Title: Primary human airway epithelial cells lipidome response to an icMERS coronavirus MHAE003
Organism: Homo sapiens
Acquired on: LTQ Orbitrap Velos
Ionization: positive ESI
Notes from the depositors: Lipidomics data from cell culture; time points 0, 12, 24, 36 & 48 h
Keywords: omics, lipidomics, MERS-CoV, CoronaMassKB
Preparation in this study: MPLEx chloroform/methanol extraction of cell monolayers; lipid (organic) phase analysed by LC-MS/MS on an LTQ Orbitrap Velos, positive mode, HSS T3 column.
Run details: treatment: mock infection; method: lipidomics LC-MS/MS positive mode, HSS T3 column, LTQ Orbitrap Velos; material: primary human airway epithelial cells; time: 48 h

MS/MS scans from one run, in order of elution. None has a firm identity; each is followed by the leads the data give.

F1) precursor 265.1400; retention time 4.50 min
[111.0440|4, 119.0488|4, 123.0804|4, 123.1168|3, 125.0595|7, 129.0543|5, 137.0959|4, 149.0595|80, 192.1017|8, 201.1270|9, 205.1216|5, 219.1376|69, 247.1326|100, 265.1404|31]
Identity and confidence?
Best ion formula, uncertain: C10H21N2O6+. This spectrum alone may not be enough to confirm it.

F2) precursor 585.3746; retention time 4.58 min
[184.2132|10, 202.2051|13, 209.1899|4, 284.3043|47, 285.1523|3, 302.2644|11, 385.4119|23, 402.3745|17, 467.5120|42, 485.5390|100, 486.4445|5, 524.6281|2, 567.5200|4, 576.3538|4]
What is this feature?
Best ion formula, uncertain: C30H53N2O9+. A better scan would help confirm this. Some main peaks are unassigned, so the spectrum may be mixed.

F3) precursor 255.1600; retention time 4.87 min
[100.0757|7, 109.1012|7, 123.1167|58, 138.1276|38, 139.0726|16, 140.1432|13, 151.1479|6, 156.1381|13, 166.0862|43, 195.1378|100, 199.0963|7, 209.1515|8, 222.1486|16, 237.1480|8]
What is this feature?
Best ion formula, uncertain: C14H23O4+.
Peak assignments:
  109.1012: C8H13+
  123.1167: C9H15+
  151.1479: C11H19+
  195.1378: C12H19O2+
  199.0963: C10H15O4+
  237.1480: C14H21O3+

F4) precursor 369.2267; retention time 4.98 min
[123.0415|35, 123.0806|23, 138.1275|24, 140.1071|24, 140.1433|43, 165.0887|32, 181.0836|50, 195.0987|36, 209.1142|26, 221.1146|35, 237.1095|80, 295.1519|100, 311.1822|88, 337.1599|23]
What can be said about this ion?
By mass alone: 140.1433 C9H18N+, 138.1275 C9H16N+. No formula scored well. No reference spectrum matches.

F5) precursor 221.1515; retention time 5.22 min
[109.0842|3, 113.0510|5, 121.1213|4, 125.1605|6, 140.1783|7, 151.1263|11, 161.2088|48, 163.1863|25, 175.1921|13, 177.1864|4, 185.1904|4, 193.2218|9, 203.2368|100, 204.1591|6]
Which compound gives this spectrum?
Best ion formula, uncertain: C12H22NaO2+. A better scan would help confirm this. Some main peaks are unassigned, so the spectrum may be mixed.

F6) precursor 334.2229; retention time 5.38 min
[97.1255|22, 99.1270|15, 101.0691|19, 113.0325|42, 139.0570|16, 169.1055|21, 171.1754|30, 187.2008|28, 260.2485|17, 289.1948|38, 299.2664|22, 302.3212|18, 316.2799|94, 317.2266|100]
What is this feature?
Best ion formula, uncertain: C16H32NO6+. A better scan would help confirm this. Some main peaks are unassigned, so the spectrum may be mixed.

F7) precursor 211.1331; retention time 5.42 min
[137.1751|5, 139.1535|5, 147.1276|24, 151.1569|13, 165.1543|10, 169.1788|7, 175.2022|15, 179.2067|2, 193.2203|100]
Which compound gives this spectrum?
The ion is C12H19O3+. A better scan would help confirm this. Some main peaks are unassigned, so the spectrum may be mixed.

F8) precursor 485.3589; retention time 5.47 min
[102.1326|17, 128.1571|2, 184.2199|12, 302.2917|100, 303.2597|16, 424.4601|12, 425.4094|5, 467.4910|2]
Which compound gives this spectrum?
[M+H]+ of C26H48N2O6; best candidate, uncertain: CC1(C)CC(OC(=O)CCC(=O)OC2CC(C)(C)N(CCO)C(C)(C)C2)CC(C)(C)N1CCO. A better scan would help confirm this.
Possible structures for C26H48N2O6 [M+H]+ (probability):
  CC1(C)CC(OC(=O)CCC(=O)OC2CC(C)(C)N(CCO)C(C)(C)C2)CC(C)(C)N1CCO 67%
  CCON1C(C)(C)CC(OC(=O)CCC(=O)OC2CC(C)(C)N(OCC)C(C)(C)C2)CC1(C)C 4%
  something else 29%

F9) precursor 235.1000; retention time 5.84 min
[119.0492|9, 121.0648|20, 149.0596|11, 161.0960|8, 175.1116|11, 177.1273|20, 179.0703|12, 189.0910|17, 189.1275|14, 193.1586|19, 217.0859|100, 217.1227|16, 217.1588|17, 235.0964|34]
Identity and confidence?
No formula scored well. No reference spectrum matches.

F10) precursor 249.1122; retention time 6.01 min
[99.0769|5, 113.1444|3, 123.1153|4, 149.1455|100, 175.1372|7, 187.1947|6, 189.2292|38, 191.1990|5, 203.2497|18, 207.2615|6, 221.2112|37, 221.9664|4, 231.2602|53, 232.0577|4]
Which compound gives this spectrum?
The ion is C14H17O4+. A better scan would help confirm this. Some main peaks are unassigned, so the spectrum may be mixed.

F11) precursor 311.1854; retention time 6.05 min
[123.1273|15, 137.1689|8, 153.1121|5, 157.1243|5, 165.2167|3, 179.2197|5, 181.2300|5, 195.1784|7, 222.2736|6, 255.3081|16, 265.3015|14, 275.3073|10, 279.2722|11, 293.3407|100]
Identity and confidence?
Best ion formula, uncertain: C17H27O5+. A better scan would help confirm this. Some main peaks are unassigned, so the spectrum may be mixed.

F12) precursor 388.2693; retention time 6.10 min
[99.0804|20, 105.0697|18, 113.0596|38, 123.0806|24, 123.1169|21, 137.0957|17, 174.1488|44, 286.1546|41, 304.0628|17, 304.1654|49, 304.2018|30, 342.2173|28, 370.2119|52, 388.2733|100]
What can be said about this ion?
By mass alone: 123.1169 C9H15+, 105.0697 C8H9+. No formula scored well. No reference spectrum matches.

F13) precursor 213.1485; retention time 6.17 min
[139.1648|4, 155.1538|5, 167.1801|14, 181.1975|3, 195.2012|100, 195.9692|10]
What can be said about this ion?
The ion is C12H21O3+. A better scan would help confirm this. Some main peaks are unassigned, so the spectrum may be mixed.

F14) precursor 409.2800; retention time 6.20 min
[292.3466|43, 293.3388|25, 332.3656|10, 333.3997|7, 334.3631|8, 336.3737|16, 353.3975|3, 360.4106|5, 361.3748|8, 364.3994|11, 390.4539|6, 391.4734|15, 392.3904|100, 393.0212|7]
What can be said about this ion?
Best ion formula, uncertain: C21H37N4O4+. Another ion of the same compound would help confirm this. Some main peaks are unassigned, so the spectrum may be mixed.

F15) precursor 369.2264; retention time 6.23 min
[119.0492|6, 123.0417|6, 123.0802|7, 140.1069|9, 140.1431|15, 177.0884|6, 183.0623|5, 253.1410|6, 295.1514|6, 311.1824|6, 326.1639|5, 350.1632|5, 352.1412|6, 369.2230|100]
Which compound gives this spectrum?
By mass alone: 140.1431 C9H18N+. No formula scored well. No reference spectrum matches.

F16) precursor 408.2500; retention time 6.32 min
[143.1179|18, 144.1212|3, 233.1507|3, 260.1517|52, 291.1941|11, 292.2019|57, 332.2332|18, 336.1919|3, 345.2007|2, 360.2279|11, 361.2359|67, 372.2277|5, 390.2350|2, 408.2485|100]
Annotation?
Candidate ion formulas, none certain: C21H34N3O5+ (89% of fragment height). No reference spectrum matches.

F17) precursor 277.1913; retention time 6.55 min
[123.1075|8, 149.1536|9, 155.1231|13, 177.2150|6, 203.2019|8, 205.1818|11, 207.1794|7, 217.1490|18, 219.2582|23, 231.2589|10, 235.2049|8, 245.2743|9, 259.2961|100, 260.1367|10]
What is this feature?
Best ion formula, uncertain: C16H25N2O2+. A better scan would help confirm this. Some main peaks are unassigned, so the spectrum may be mixed.

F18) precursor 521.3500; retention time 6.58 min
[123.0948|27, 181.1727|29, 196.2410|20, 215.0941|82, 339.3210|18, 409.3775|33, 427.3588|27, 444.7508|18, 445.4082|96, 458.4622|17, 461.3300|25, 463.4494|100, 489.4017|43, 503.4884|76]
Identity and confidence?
Precursor loses C2H4O2 to 461.3300. No formula scored well. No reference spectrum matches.

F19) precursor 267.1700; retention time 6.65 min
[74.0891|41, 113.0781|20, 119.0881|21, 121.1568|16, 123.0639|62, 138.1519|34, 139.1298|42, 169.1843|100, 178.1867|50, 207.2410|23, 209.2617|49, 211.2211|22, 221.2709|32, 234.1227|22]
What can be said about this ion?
Best ion formula, uncertain: C14H23N2O3+. A better scan would help confirm this. Some main peaks are unassigned, so the spectrum may be mixed.

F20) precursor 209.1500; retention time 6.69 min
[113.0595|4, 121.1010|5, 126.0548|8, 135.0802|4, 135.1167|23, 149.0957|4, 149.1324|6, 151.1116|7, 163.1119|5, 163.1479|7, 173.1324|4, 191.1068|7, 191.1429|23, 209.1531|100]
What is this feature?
No formula scored well. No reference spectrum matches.

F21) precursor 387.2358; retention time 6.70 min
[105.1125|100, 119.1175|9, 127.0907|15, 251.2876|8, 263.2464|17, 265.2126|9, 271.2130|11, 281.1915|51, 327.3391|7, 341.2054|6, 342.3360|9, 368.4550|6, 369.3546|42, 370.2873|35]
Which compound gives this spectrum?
By mass alone: 119.1175 C5H15N2O+, 105.1125 C3H13N4+. No formula scored well. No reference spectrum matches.

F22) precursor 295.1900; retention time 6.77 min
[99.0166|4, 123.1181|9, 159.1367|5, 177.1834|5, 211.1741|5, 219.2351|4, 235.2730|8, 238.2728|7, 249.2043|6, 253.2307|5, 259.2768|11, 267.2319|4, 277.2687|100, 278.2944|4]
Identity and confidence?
The ion is C17H27O4+. A better scan would help confirm this. Some main peaks are unassigned, so the spectrum may be mixed.

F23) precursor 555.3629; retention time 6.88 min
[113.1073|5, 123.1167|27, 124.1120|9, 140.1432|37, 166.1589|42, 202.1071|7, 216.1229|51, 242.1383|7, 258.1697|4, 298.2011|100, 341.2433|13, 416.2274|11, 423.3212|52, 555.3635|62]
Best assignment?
Precursor loses C5H8O4 to 423.3212. By mass alone: 166.1589 C11H20N+, 140.1432 C9H18N+, 124.1120 C8H14N+, 123.1167 C9H15+, 113.1073 C6H13N2+. Candidate ion formulas, none certain: C29H51N2O8+ (98% of fragment height). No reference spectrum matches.

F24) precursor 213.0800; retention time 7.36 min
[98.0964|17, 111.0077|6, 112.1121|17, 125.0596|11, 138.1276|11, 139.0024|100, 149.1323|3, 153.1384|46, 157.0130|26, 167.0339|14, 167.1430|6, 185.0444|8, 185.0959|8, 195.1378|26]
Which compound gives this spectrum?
By mass alone: 112.1121 C7H14N+, 98.0964 C6H12N+. No formula scored well. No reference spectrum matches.

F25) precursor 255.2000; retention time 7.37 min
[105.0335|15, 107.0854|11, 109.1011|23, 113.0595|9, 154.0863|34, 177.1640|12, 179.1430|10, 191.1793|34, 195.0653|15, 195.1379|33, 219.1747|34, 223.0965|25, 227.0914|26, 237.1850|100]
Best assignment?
No formula scored well. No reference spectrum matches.

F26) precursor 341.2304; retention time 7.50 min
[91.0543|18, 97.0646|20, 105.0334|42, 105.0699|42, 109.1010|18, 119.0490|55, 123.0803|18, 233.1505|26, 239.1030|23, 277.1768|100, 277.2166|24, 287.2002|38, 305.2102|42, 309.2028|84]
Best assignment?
Precursor loses 2 H2O to 305.2102, 3 H2O to 287.2002. By mass alone: 109.1010 C8H13+, 105.0699 C8H9+, 91.0543 C7H7+. Possible markers: 91.0543 (benzyl or tropylium). No formula scored well. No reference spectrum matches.

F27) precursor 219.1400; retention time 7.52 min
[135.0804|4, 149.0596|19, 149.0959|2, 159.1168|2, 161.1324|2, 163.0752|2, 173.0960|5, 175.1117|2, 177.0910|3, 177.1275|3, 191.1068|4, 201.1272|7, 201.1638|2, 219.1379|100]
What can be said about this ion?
Ion C14H19O2+, likely [M+H]+ of C14H18O2; structure open.
Peak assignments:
  135.0804: C9H11O+
  149.0596: C9H9O2+
  149.0959: C10H13O+
  159.1168: C12H15+
  161.1324: C12H17+
  163.0752: C10H11O2+
  173.0960: C12H13O+
  175.1117: C12H15O+
  177.0910: C11H13O2+
  177.1275: C12H17O+
  191.1068: C12H15O2+
  201.1272: C14H17O+
  219.1379: C14H19O2+ (precursor)

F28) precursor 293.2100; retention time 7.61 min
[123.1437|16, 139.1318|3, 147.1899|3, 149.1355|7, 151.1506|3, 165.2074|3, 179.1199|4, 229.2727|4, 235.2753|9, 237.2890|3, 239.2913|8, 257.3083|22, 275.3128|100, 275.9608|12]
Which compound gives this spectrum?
The ion is C18H29O3+. A better scan would help confirm this. Some main peaks are unassigned, so the spectrum may be mixed.

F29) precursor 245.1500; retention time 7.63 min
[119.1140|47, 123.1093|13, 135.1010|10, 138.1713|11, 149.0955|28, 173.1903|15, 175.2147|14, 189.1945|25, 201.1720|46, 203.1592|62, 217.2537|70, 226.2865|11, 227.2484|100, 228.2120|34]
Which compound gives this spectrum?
Best ion formula, uncertain: C14H22NaO2+. Another ion of the same compound would help confirm this. Some main peaks are unassigned, so the spectrum may be mixed.
